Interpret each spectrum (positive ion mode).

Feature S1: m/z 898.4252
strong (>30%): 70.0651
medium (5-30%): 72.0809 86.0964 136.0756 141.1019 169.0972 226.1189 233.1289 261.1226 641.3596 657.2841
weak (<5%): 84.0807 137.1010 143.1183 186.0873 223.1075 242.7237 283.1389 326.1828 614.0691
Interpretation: Tentative composition C35H61N11NaO15+. Another ion of the same compound would help confirm this. Estimated probability 0.56. Retention 3.9 min.

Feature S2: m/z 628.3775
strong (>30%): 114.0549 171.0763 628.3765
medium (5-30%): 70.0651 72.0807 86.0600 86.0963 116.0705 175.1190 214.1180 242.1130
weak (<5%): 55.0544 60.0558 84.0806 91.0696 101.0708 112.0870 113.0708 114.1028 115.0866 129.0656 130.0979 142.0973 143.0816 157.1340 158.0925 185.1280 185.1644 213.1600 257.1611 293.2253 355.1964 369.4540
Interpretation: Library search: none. Formula candidates: C31H54N3O10+ (score 0.08, explains 94%). By mass alone: 171.0763 C7H11N2O3+, 158.0925 C6H12N3O2+, 116.0705 C5H10NO2+, 114.0549 C5H8NO2+, 86.0963 C5H12N+, 86.0600 C4H8NO+, 72.0807 C4H10N+, 70.0651 C4H8N+. Retention 3.9 min.

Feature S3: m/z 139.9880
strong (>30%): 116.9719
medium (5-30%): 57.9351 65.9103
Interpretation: Reads as inorganic or metal-containing ion. A better scan would help confirm this. Estimated probability 0.78. Retention 3.9 min.

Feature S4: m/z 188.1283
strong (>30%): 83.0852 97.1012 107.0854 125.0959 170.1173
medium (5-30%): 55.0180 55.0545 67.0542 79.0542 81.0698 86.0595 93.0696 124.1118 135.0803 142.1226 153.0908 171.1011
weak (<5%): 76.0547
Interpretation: [M+H]+ of C9H17NO3; best candidate, uncertain: 9-amino-9-oxononanoic acid, NC(=O)CCCCCCCC(=O)O. Likely class: Fatty Acyls. Estimated probability 0.52. Retention 3.9 min.
Candidates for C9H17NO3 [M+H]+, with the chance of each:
0.52 9-amino-9-oxononanoic acid, NC(=O)CCCCCCCC(=O)O
0.07 8-amino-7-oxononanoic acid, CC(N)C(=O)CCCCCC(=O)O
0.05 8-amino-2-methyl-8-oxooctanoic acid, CC(CCCCCC(N)=O)C(=O)O
0.36 something else

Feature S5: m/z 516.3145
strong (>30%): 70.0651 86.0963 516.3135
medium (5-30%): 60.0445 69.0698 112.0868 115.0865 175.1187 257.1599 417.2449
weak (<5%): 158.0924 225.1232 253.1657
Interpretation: Ion C22H42N7O7+, likely [M+H]+ of C22H41N7O7; structure open. Estimated probability 0.85. Retention 4.0 min.

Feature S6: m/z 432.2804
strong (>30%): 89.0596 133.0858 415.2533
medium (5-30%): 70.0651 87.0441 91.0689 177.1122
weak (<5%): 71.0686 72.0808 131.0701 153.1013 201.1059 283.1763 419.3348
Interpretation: [M+NH4]+ of C18H38O10, probably Nonaethylene glycol, OCCOCCOCCOCCOCCOCCOCCOCCOCCO. Likely class: Organooxygen compounds. Estimated probability 0.86. Retention 4.0 min.
Candidates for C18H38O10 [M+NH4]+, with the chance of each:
0.86 Nonaethylene glycol, OCCOCCOCCOCCOCCOCCOCCOCCOCCO
0.14 something else

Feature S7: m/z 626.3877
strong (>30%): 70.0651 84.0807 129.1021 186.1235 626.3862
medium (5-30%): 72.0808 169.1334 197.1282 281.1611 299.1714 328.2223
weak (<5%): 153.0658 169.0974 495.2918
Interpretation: Ion C29H52N7O8+, likely [M+H]+ of C29H51N7O8; structure open. Estimated probability 0.73. Retention 4.0 min.

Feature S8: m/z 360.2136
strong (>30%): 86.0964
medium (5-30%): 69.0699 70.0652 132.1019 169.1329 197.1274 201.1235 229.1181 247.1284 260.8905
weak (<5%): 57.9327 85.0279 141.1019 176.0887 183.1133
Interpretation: Tentatively Leu-Asp-Ile, CCC(C)C(NC(=O)C(CC(=O)O)NC(=O)C(N)CC(C)C)C(=O)O or a related isomer (C16H29N3O6, [M+H]+). Estimated probability 0.51. Retention 4.0 min.
Candidates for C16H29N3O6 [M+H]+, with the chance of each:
0.13 Ile-Asp-Ile, CCC(C)C(N)C(=O)NC(CC(=O)O)C(=O)NC(C(=O)O)C(C)CC
0.08 Leu-Asp-Ile, CCC(C)C(NC(=O)C(CC(=O)O)NC(=O)C(N)CC(C)C)C(=O)O
0.06 Ile-Asp-Leu, CCC(C)C(N)C(=O)NC(CC(=O)O)C(=O)NC(CC(C)C)C(=O)O
0.06 Leu-Asp-Leu, CC(C)CC(N)C(=O)NC(CC(=O)O)C(=O)NC(CC(C)C)C(=O)O
0.67 something else

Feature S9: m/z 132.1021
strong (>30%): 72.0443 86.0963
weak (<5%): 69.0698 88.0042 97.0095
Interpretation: Tentatively Leucine, CC(C)CC(N)C(=O)O or a related isomer (C6H13NO2, [M+H]+). Likely class: Carboxylic acids and derivatives. Estimated probability 0.68. Retention 4.0 min.
Candidates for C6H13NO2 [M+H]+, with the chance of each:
0.68 Leucine, CC(C)CC(N)C(=O)O
0.04 Isoleucine, CCC(C)C(N)C(=O)O
0.28 something else

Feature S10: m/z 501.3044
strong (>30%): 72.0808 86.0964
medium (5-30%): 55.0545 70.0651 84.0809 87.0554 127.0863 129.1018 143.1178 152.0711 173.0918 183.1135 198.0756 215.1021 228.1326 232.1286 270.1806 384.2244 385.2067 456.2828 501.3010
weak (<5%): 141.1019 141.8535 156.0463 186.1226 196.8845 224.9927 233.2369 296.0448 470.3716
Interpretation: Ion C22H41N6O7+, likely [M+H]+ of C22H40N6O7; structure open. Estimated probability 0.82. Retention 4.0 min.
Candidates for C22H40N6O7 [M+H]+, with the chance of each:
0.18 CC(C)CC(NC(=O)CNC(=O)C(N)C(C)C)C(=O)NC(CC(N)=O)C(=O)NC(C(=O)O)C(C)C (in silico)
0.82 something else

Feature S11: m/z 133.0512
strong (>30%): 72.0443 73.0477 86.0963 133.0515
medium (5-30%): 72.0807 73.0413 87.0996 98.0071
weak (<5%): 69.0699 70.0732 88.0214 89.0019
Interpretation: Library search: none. No formula scored well. By mass alone: 72.0807 C4H10N+, 72.0443 C3H6NO+. Retention 4.0 min.

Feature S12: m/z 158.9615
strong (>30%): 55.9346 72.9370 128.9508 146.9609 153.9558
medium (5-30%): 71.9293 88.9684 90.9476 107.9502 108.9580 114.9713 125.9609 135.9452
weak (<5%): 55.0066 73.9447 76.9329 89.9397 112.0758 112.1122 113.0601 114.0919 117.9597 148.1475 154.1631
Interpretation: Reads as inorganic or metal-containing ion. Estimated probability 0.80. Retention 4.0 min.

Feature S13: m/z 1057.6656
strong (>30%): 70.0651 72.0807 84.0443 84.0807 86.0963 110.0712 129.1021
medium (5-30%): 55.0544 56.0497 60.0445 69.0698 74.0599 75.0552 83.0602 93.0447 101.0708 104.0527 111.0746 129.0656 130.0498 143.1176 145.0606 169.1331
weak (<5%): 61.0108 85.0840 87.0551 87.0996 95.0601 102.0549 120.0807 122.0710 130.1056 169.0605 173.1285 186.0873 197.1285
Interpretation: Ion C48H89N12O14+, likely [2M+H]+ of C24H44N6O7; structure open. Another ion of the same compound would help confirm this. Estimated probability 0.74. Retention 4.1 min.

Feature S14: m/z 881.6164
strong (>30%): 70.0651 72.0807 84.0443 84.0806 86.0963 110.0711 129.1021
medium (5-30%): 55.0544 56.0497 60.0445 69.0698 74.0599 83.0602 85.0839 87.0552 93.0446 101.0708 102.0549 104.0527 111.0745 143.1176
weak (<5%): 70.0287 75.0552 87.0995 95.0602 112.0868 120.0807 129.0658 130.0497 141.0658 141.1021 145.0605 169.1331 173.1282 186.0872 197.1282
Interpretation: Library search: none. No formula scored well. By mass alone: 110.0711 C5H8N3+, 86.0963 C5H12N+, 84.0806 C5H10N+, 84.0443 C4H6NO+, 74.0599 C3H8NO+, 72.0807 C4H10N+, 70.0651 C4H8N+, 56.0497 C3H6N+. Retention 4.1 min.

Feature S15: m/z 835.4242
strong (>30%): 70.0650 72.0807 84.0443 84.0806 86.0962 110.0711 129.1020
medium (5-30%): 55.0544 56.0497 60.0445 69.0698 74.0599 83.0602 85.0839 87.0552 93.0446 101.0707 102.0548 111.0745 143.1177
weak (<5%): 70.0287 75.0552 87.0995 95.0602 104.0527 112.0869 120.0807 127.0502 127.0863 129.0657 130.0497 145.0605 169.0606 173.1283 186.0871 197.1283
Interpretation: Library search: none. No formula scored well. By mass alone: 110.0711 C5H8N3+, 86.0962 C5H12N+, 84.0806 C5H10N+, 84.0443 C4H6NO+, 74.0599 C3H8NO+, 72.0807 C4H10N+, 70.0650 C4H8N+, 56.0497 C3H6N+. Retention 4.1 min.

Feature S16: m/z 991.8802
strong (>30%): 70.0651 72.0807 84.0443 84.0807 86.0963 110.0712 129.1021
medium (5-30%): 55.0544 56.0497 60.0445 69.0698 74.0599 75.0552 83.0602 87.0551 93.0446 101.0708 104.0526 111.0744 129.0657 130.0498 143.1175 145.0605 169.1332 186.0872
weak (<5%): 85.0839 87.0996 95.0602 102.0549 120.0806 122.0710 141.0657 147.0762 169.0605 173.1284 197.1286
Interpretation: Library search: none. No formula scored well. By mass alone: 110.0712 C5H8N3+, 86.0963 C5H12N+, 84.0807 C5H10N+, 84.0443 C4H6NO+, 83.0602 C4H7N2+, 72.0807 C4H10N+, 70.0651 C4H8N+, 56.0497 C3H6N+. Retention 4.1 min.

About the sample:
Sample origin: Mus musculus
Instrument: Q Exactive
Preparation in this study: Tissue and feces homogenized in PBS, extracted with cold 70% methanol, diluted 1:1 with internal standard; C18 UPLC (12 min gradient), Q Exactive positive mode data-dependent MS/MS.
Run details: material: liver; extract: 70% methanol; genotype: wild type
Project: BAAT knockout mouse metabolome
Tags: Mouse, bile acid, BAAT
